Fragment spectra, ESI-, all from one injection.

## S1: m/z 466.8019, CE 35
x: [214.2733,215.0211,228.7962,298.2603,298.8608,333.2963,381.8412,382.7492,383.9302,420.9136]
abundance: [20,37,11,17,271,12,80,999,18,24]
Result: Likely inorganic or metal-containing ion. Confidence 0.65. tR 701 s.

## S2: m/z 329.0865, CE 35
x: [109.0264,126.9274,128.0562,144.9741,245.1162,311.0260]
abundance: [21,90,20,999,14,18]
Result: Ranked ion formulas (unconfirmed): C18H15ClFN2O- 0.35. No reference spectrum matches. tR 709 s.

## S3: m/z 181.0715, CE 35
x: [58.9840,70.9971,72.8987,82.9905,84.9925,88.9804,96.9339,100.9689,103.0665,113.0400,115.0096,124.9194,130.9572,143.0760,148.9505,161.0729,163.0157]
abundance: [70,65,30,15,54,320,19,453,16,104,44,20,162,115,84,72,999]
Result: Tentative composition C6H13O6-. Some main peaks are unassigned, so the spectrum may be mixed. The spectrum may be mixed. tR 730 s.

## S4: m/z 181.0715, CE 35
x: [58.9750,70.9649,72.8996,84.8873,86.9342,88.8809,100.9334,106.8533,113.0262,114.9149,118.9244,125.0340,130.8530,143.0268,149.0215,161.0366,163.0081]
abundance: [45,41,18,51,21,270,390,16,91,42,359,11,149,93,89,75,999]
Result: Tentative composition C6H13O6-. Some main peaks are unassigned, so the spectrum may be mixed. tR 731 s.

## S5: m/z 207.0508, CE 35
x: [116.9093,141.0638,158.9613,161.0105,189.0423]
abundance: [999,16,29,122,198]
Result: Tentative composition C7H11O7-. Some main peaks are unassigned, so the spectrum may be mixed. tR 735 s.

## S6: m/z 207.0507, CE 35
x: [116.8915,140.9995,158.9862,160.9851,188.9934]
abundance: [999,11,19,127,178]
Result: Tentative composition C7H11O7-. A better scan would help confirm this. Some main peaks are unassigned, so the spectrum may be mixed. The spectrum may be mixed. tR 737 s.

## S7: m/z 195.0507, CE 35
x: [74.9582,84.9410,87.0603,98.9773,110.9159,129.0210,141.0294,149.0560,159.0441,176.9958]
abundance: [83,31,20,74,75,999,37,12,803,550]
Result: Tentative composition C6H11O7-. Some main peaks are unassigned, so the spectrum may be mixed. tR 737 s.

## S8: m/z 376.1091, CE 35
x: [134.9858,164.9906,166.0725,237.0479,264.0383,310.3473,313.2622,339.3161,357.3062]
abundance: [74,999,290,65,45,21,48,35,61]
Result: Formula: undetermined. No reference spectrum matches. tR 759 s.

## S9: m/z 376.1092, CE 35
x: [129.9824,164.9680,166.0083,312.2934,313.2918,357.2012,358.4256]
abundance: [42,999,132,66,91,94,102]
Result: Tentative composition C11H22NO13-. Confidence 0.58. tR 761 s.
Fragment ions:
  164.9680 C3HO8-

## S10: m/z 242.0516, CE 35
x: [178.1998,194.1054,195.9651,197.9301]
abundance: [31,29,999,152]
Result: Likely inorganic or metal-containing ion. Confidence 0.65. tR 762 s.

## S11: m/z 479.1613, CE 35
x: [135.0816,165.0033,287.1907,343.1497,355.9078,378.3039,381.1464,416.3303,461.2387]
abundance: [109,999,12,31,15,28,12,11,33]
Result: Ranked ion formulas (unconfirmed): C24H26F3N2O3S- 0.64. If right, neutral C24H27F3N2O3S, [M-H]-. Under C24H26F3N2O3S-: peaks explained: 165.0033 C5H6FO3S-, 135.0816 C9H11O-. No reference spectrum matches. tR 763 s.

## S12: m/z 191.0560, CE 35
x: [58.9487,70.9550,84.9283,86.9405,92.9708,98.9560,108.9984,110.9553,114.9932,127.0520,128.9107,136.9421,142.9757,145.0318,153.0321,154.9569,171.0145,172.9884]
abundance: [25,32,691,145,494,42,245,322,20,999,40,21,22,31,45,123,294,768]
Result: Tentative composition C7H11O6-. Some main peaks are unassigned, so the spectrum may be mixed. The spectrum may be mixed. tR 789 s.

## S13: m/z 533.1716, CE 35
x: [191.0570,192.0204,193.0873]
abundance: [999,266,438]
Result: Tentative composition C19H33O17-. Confidence 0.71. tR 791 s.
Fragment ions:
  193.0873 C11H13O3-
  191.0570 C7H11O6-

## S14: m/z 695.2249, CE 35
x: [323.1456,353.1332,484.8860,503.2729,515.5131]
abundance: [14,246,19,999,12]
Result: Ranked ion formulas (unconfirmed): C36H40O12P- 0.26. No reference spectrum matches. tR 798 s.

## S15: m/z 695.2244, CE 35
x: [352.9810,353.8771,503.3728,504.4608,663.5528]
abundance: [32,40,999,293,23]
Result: Tentative composition C25H43O22-. Some main peaks are unassigned, so the spectrum may be mixed. tR 801 s.

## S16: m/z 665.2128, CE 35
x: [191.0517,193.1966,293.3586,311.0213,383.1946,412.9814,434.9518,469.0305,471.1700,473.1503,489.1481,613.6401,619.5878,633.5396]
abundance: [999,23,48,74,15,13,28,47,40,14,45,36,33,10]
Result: Tentative composition C24H41O21-. tR 808 s.

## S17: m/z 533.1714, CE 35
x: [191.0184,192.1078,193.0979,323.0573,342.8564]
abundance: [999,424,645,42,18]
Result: Ranked ion formulas (unconfirmed): C30H27F2N2O3S- 0.46. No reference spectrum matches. tR 814 s.

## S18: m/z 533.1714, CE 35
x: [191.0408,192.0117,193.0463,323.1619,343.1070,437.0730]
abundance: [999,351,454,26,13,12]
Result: Ranked ion formulas (unconfirmed): C24H29N4O8S- 0.25. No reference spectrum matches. tR 817 s.

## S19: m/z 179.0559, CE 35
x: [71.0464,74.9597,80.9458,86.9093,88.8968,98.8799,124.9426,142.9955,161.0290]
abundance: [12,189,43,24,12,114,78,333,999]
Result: Tentative composition C6H11O6-. Some main peaks are unassigned, so the spectrum may be mixed. The spectrum may be mixed. tR 818 s.

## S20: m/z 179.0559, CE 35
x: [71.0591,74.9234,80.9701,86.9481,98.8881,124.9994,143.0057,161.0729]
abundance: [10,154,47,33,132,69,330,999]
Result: Tentative composition C6H11O6-. Some main peaks are unassigned, so the spectrum may be mixed. The spectrum may be mixed. tR 820 s.

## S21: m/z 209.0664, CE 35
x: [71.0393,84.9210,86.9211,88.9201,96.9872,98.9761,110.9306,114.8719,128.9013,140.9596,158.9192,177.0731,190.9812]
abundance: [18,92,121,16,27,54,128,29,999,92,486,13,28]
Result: Tentative composition C7H13O7-. Some main peaks are unassigned, so the spectrum may be mixed. tR 825 s.

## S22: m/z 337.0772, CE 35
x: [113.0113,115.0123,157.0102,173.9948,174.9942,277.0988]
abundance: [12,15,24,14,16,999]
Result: Ranked ion formulas (unconfirmed): C16H15ClFN2O3- 0.35. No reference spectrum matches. tR 842 s.

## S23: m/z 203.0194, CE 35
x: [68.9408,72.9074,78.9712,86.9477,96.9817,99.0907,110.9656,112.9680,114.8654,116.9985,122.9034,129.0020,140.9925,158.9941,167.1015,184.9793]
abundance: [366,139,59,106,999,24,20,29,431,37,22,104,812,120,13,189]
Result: Likely inorganic or metal-containing ion. Confidence 0.65. The spectrum may be mixed. tR 850 s.

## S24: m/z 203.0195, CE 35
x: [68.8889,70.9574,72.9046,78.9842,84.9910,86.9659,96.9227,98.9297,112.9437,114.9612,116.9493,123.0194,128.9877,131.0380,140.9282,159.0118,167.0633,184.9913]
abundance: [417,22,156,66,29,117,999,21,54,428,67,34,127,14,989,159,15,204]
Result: Likely inorganic or metal-containing ion. Confidence 0.65. tR 852 s.

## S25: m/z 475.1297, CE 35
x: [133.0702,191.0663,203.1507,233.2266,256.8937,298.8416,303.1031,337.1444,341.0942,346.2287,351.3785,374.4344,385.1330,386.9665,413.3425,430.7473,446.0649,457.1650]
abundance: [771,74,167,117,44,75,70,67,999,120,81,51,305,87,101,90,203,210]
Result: Ranked ion formulas (unconfirmed): C24H22F3N2O3S- 0.24. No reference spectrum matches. tR 869 s.

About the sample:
Listed for the study as a whole: Petroselinum crispum, blank sample
Instrument: LTQ-FT (Thermo Fisher Scientific)
Sample: tissue: shoot; treatment: cultivation shelf grown, 34S labeled; organism: Petroselinum crispum; cultivar: Paramount
Data set: LC-MS analysis of parsley
